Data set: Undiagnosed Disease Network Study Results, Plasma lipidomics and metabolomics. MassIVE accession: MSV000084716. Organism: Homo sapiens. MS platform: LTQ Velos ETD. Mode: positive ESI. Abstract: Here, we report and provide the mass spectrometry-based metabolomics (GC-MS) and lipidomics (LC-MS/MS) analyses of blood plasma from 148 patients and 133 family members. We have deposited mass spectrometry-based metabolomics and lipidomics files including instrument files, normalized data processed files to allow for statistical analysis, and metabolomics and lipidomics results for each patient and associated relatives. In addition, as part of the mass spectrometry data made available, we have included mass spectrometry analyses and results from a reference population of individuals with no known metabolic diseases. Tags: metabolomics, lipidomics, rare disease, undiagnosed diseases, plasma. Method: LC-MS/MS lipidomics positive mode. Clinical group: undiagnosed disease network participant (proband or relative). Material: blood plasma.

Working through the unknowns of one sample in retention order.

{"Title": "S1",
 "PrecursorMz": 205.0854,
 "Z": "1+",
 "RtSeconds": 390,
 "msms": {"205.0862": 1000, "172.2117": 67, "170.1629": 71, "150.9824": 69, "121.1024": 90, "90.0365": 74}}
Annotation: Best ion formula, uncertain: C12H13O3+. This scan alone may not settle the call.

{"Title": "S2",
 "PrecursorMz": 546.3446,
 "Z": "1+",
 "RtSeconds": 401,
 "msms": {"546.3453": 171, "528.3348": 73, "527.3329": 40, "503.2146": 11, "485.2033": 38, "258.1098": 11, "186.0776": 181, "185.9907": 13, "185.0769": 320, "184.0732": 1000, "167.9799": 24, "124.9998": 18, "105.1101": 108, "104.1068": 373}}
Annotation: Best ion formula, uncertain: C28H51NO7P+. What was isolated is the M+2 isotope of that ion. (p = 0.55)

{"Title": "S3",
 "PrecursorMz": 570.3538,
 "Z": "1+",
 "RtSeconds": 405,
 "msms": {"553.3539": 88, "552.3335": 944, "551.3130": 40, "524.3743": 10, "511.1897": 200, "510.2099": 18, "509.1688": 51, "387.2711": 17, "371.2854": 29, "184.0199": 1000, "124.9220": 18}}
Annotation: The ion is C30H53NO7P+. This scan alone may not settle the call. Much of the strong signal is not assigned to this ion.

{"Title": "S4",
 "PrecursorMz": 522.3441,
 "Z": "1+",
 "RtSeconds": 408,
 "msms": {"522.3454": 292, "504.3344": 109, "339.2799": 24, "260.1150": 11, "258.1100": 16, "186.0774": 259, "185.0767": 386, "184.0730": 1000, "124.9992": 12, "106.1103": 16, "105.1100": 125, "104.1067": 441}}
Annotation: Precursor loses H2O to 504.3344. By mass alone: 104.1067 C5H14NO+.

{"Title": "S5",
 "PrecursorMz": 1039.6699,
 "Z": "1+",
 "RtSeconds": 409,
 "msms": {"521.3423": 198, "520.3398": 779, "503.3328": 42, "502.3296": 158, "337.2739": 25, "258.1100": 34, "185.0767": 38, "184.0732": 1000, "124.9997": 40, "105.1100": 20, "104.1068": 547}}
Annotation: Best ion formula, uncertain: C52H101N2O14P2+. Class: Glycerophospholipids. (p = 0.84).
Annotated peaks: m/z 104.1068 C5H14NO+; m/z 124.9997 C2H6O4P+; m/z 184.0732 C5H15NO4P+

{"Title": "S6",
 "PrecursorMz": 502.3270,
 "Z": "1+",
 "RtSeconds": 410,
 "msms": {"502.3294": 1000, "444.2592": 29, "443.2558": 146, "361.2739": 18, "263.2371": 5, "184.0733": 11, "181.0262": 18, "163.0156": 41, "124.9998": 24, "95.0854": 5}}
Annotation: Best ion formula, uncertain: C26H49NO6P+. (p = 0.88).
Annotated peaks: m/z 124.9998 C2H6O4P+; m/z 163.0156 C5H8O4P+; m/z 181.0262 C5H10O5P+; m/z 184.0733 C5H15NO4P+; m/z 361.2739 C23H37O3+ loss of C3H12NO3P; m/z 443.2558 C23H40O6P+ loss of C3H9N; m/z 502.3294 precursor

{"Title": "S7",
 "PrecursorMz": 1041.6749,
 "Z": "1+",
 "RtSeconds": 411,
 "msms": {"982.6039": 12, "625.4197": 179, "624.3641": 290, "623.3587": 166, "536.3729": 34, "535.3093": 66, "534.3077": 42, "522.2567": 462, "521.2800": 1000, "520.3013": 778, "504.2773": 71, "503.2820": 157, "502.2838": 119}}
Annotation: Best ion formula, uncertain: C52H101N2O14P2+. What was isolated is the M+2 isotope of that ion.

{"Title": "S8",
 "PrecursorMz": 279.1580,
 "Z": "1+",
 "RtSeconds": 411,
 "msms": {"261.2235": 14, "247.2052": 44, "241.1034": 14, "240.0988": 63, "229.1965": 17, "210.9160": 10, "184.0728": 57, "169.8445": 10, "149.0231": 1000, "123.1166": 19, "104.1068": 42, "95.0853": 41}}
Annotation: Tentatively Dibutyl phthalate, CCCCOC(=O)c1ccccc1C(=O)OCCCC or a related isomer (C16H22O4, [M+H]+). Class: Benzene and substituted derivatives. (p = 0.51).
Structure candidates for C16H22O4 [M+H]+, most likely first: Dibutyl phthalate, CCCCOC(=O)c1ccccc1C(=O)OCCCC, p=0.51; Diisobutyl phthalate, CC(C)COC(=O)c1ccccc1C(=O)OCC(C)C, p=0.07; MEHP, CCCCC(CC)COC(=O)c1ccccc1C(=O)O, p=0.05; not listed, p=0.37
Annotated peaks: m/z 95.0853 C7H11+ loss of C9H12O4; m/z 149.0231 C8H5O3+ loss of C8H18O

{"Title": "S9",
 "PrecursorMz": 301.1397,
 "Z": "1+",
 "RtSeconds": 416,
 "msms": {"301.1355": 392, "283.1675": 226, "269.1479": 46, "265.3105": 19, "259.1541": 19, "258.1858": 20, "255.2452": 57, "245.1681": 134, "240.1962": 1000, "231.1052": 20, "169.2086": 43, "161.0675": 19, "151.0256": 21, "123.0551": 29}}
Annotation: Best ion formula, uncertain: C16H22NaO4+. This scan alone may not settle the call. Much of the strong signal is not assigned to this ion.

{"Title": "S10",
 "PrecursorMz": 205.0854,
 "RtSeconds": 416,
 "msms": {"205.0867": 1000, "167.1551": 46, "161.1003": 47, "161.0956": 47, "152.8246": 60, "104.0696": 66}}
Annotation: Best ion formula, uncertain: C12H13O3+.

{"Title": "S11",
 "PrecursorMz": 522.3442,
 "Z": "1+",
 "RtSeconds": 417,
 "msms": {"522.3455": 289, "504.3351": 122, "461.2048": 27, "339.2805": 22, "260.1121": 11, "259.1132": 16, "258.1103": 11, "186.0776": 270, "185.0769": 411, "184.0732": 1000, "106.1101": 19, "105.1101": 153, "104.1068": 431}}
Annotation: Best ion formula, uncertain: C26H51NO7P+. What was isolated is the M+2 isotope of that ion. (p = 0.55)

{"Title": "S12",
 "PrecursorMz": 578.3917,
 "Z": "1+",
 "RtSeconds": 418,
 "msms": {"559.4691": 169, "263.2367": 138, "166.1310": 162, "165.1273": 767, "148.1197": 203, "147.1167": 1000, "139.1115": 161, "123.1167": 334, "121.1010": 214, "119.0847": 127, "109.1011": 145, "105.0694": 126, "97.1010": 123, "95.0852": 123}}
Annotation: By mass alone: 165.1273 C11H17O+, 147.1167 C11H15+, 139.1115 C9H15O+, 123.1167 C9H15+, 121.1010 C9H13+, 109.1011 C8H13+, 105.0694 C8H9+, 97.1010 C7H13+, 95.0852 C7H11+.

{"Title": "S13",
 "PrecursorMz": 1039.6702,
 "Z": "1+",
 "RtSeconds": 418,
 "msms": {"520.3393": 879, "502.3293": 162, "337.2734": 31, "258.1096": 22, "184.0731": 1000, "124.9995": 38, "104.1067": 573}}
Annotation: Best ion formula, uncertain: C52H101N2O14P2+. Class: Glycerophospholipids. (p = 0.84).
Annotated peaks: m/z 104.1067 C5H14NO+; m/z 184.0731 C5H15NO4P+

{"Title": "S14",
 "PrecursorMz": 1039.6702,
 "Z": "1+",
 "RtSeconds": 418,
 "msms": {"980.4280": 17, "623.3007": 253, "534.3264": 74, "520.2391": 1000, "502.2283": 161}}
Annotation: Best ion formula, uncertain: C52H101N2O14P2+. This scan alone may not settle the call. Much of the strong signal is not assigned to this ion.

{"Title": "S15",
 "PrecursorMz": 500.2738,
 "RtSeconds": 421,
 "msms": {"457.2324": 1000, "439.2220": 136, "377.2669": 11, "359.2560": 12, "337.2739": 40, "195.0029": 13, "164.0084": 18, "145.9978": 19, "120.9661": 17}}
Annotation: Tentatively the lipid LPE 18:2 (C23H44NO7P, [M+Na]+). (p = 0.52).
Annotated peaks: m/z 337.2739 C21H37O3+ loss of C2H7NNaO4P; m/z 439.2220 C21H37NaO6P+ loss of C2H7NO; m/z 457.2324 C21H39NaO7P+ loss of C2H5N

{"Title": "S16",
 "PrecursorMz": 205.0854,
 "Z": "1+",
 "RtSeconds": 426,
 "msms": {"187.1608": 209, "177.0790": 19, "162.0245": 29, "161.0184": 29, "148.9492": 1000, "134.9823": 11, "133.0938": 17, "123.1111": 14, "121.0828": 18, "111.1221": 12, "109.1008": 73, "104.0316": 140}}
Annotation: Best ion formula, uncertain: C12H13O3+. This scan alone may not settle the call. Much of the strong signal is not assigned to this ion.

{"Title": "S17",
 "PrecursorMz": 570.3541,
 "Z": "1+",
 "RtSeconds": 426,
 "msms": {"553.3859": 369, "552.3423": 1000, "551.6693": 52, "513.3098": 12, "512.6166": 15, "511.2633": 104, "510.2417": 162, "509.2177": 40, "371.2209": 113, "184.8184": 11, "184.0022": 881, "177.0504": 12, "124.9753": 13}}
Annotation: Best ion formula, uncertain: C30H53NO7P+. This scan alone may not settle the call. (p = 0.76).
Annotated peaks: m/z 371.2209 C19H34NO4P+•; m/z 552.3423 C30H51NO6P+ loss of H2O

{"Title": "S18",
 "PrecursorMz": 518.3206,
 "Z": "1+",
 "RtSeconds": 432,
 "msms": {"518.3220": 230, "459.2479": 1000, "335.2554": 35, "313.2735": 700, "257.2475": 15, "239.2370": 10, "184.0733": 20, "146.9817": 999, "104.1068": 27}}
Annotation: Tentatively the lipid LPC 16:0 (C24H50NO7P, [M+Na]+). (p = 0.64).
Annotated peaks: m/z 146.9817 C2H5NaO4P+; m/z 313.2735 C19H37O3+; m/z 459.2479 C21H41NaO7P+ loss of C3H9N; m/z 518.3220 precursor

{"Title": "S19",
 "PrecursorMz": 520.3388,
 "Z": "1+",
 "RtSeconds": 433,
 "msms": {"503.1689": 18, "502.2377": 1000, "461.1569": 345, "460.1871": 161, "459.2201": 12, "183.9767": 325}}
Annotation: The ion is C26H51NO7P+. This scan alone may not settle the call. Much of the strong signal is not assigned to this ion.

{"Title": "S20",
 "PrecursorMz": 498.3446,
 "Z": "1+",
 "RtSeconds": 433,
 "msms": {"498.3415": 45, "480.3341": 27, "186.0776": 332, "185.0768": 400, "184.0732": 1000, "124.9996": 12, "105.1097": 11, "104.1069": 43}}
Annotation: Best ion formula, uncertain: C24H51NO7P+. What was isolated is the M+2 isotope of that ion. (p = 0.76)

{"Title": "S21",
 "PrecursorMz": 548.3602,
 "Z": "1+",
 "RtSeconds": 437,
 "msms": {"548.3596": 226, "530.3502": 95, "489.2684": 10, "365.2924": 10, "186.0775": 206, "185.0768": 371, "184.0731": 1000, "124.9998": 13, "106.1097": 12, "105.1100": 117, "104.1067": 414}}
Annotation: Tentatively the lipid LPC 20:3 (C28H52NO7P, [M+H]+). What was isolated is the M+2 isotope of that ion. (p = 0.63)

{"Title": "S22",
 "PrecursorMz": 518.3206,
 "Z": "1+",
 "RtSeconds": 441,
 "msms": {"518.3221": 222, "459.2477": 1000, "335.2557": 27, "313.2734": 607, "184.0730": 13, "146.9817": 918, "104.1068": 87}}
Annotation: Tentatively the lipid LPC 16:0 (C24H50NO7P, [M+Na]+). (p = 0.64).
Annotated peaks: m/z 104.1068 C5H14NO+; m/z 146.9817 C2H5NaO4P+; m/z 313.2734 C19H37O3+; m/z 459.2477 C21H41NaO7P+ loss of C3H9N; m/z 518.3221 precursor

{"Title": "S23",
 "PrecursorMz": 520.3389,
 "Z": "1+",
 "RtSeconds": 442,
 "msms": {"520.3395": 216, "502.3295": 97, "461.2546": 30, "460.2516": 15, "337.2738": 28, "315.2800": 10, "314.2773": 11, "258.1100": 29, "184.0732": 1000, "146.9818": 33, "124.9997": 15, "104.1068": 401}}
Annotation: Ion C26H51NO7P+, likely [M+H]+ of C26H50NO7P; structure open. Class: Glycerophospholipids. (p = 0.97).
Annotated peaks: m/z 104.1068 C5H14NO+; m/z 184.0732 C5H15NO4P+; m/z 502.3295 C26H49NO6P+ loss of H2O; m/z 520.3395 precursor

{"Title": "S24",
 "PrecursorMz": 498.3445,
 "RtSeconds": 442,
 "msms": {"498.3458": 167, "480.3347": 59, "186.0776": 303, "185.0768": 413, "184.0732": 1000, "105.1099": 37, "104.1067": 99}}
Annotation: Best ion formula, uncertain: C24H51NO7P+. Class: Glycerophospholipids. What was isolated is the M+2 isotope of that ion. (p = 0.86)

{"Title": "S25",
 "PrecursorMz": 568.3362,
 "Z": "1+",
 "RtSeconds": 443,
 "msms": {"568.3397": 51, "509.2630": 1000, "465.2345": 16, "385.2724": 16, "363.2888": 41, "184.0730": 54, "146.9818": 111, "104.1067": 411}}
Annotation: Ion C28H52NNaO7P+, likely [M+Na]+ of C28H52NO7P; structure open. Class: Glycerophospholipids. (p = 0.93).
Annotated peaks: m/z 104.1067 C5H14NO+; m/z 146.9818 C2H5NaO4P+; m/z 363.2888 C23H39O3+; m/z 509.2630 C25H43NaO7P+ loss of C3H9N; m/z 568.3397 precursor

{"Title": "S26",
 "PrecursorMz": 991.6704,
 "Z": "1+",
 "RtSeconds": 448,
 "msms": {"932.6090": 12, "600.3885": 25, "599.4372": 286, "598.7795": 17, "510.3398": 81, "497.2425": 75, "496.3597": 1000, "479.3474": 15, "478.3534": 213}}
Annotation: The ion is C48H101N2O14P2+. This scan alone may not settle the call. (p = 0.96).
Annotated peaks: m/z 478.3534 C28H48NO5+

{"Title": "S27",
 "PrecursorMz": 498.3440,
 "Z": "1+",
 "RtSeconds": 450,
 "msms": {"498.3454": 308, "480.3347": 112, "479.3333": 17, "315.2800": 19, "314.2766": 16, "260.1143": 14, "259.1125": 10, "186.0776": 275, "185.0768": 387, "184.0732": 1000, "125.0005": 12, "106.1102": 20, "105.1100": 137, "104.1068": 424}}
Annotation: Best ion formula, uncertain: C24H51NO7P+. What was isolated is the M+2 isotope of that ion. (p = 0.64)

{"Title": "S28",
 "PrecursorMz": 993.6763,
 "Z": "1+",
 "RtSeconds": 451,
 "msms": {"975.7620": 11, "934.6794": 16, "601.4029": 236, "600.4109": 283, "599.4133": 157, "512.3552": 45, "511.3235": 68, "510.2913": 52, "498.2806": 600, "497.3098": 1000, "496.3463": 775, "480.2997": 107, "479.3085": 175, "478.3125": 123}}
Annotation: Best ion formula, uncertain: C48H101N2O14P2+. What was isolated is the M+2 isotope of that ion. (p = 0.74)

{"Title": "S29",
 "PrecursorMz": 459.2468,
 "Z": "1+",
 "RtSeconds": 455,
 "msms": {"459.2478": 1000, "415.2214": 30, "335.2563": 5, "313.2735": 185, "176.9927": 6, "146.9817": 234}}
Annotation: Tentatively C=COP(=O)(O)OCC(O)COC(=O)CCCCCCCCCCCCCCC or a related isomer (C21H41O7P, [M+Na]+). Class: Glycerophospholipids. (p = 0.51).
Structure candidates for C21H41O7P [M+Na]+, most likely first: C=COP(=O)(O)OCC(O)COC(=O)CCCCCCCCCCCCCCC, p=0.25; CCCCCCCCCCCCCCCC(=O)OCC(O)COP1(=O)OCCO1 (in silico), p=0.10; not listed, p=0.65
Annotated peaks: m/z 146.9817 C2H5NaO4P+; m/z 313.2735 C19H37O3+ loss of C2H4NaO4P; m/z 415.2214 C19H37NaO6P+ loss of C2H4O; m/z 459.2478 precursor
